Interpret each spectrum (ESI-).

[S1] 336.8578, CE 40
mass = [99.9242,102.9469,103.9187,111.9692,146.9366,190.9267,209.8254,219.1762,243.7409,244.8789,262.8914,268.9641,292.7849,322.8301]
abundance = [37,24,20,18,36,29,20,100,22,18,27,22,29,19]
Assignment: Likely inorganic or metal-containing ion. Confidence 0.65. The spectrum may be mixed. Elutes at 2.3 min.

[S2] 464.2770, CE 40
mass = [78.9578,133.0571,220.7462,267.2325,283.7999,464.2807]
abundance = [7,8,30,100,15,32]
label = ["O3P-","","","C17H31O2-","","C22H43NO7P- precursor"]
Assignment: Likely the lipid LPE 17:1 (C22H44NO7P, [M-H]-). Confidence 0.84. Elutes at 2.3 min.

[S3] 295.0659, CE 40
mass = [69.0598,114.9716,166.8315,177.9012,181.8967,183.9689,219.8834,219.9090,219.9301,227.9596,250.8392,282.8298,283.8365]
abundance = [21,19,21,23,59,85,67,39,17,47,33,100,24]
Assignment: Likely inorganic or metal-containing ion. A better scan would help confirm this. Confidence 0.78. The spectrum may be mixed. Elutes at 2.3 min.

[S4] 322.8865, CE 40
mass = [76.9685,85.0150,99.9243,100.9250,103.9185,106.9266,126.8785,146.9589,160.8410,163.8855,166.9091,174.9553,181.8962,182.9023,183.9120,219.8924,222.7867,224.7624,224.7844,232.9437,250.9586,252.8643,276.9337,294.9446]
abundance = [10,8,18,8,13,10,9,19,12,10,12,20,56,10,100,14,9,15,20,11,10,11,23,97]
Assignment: Likely inorganic or metal-containing ion. Confidence 0.65. The spectrum may be mixed. Elutes at 2.3 min.

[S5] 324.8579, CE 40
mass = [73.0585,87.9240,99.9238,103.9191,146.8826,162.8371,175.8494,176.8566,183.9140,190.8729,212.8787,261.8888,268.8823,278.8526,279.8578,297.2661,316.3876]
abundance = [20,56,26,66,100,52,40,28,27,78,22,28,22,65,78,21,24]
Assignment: Likely inorganic or metal-containing ion. Confidence 0.80. Elutes at 2.3 min.

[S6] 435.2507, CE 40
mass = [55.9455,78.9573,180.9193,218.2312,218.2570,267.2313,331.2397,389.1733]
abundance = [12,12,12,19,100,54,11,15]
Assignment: Ion formula probably C21H40O7P-. Some main peaks are unassigned, so the spectrum may be mixed. Elutes at 2.3 min.

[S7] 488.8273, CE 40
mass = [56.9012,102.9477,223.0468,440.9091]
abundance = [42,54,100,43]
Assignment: Likely inorganic or metal-containing ion. Confidence 0.65. Elutes at 2.3 min.

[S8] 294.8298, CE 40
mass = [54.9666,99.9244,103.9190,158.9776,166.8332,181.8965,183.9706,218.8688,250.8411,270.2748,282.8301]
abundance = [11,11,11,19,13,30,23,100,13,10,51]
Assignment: Likely inorganic or metal-containing ion. Confidence 0.65. The spectrum may be mixed. Elutes at 2.3 min.

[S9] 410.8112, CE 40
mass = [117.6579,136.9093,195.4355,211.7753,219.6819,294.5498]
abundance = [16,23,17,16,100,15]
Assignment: Likely inorganic or metal-containing ion. A better scan would help confirm this. Confidence 0.78. Elutes at 2.3 min.

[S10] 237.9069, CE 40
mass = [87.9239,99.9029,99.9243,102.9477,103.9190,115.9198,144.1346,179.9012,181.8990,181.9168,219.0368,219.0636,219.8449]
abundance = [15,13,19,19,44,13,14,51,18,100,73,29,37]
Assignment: Likely inorganic or metal-containing ion. Confidence 0.80. The spectrum may be mixed. Elutes at 2.3 min.

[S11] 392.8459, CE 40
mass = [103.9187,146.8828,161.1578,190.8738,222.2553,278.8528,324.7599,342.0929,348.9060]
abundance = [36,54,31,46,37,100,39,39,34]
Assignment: Likely inorganic or metal-containing ion. Confidence 0.65. Elutes at 2.3 min.

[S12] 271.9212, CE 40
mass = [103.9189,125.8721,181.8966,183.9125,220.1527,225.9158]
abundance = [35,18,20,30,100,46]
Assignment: Likely inorganic or metal-containing ion. Confidence 0.80. Elutes at 2.3 min.

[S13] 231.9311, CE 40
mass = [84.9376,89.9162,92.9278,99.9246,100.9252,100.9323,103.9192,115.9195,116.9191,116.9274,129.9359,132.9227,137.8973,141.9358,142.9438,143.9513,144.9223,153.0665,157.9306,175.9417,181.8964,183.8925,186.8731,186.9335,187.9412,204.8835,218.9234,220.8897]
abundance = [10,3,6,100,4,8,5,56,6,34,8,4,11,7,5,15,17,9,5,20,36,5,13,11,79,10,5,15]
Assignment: Likely inorganic or metal-containing ion. Confidence 0.80. Elutes at 2.4 min.

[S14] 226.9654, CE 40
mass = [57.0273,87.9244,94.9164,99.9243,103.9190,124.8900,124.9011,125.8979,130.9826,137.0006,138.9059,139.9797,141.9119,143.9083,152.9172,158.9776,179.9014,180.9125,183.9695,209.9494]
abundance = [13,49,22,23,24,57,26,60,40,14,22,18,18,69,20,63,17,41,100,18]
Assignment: Likely inorganic or metal-containing ion. Confidence 0.80. The spectrum may be mixed. Elutes at 2.4 min.

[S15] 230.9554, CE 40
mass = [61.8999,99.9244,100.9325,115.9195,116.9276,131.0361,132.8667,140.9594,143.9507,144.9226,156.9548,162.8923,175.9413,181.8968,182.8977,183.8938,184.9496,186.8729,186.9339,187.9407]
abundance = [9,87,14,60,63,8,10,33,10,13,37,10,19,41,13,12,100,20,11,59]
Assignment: Likely inorganic or metal-containing ion. Confidence 0.80. Elutes at 2.4 min.

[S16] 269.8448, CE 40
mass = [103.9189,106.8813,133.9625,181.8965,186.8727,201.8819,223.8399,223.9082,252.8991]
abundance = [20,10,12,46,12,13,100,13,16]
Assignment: Likely inorganic or metal-containing ion. Confidence 0.80. The spectrum may be mixed. Elutes at 2.4 min.

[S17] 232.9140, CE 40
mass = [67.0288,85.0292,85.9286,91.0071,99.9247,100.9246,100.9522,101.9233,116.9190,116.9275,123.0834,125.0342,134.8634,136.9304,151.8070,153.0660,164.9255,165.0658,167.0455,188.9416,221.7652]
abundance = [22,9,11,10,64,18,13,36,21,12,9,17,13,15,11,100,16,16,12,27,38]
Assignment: Likely inorganic or metal-containing ion. Confidence 0.65. The spectrum may be mixed. Elutes at 2.4 min.

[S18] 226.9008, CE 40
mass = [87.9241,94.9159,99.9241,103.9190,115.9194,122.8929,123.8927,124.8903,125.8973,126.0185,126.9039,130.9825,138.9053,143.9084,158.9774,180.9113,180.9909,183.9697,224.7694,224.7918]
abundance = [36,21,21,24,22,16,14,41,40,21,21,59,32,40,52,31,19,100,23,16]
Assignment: Likely inorganic or metal-containing ion. Confidence 0.80. The spectrum may be mixed. Elutes at 2.4 min.

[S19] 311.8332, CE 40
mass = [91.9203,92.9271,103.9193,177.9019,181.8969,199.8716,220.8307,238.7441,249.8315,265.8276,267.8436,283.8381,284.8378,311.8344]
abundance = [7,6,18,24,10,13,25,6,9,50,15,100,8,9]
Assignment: Likely inorganic or metal-containing ion. Confidence 0.80. Elutes at 2.4 min.

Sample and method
Sample origin: Edwardsiella tarda
Mass spectrometer: Agilent 6470A
Medium: M9 minimal medium
Material: Bacterial cells
Strain: ATCC 15947
Treatment: control (no arginine)
Time: 5 h
Run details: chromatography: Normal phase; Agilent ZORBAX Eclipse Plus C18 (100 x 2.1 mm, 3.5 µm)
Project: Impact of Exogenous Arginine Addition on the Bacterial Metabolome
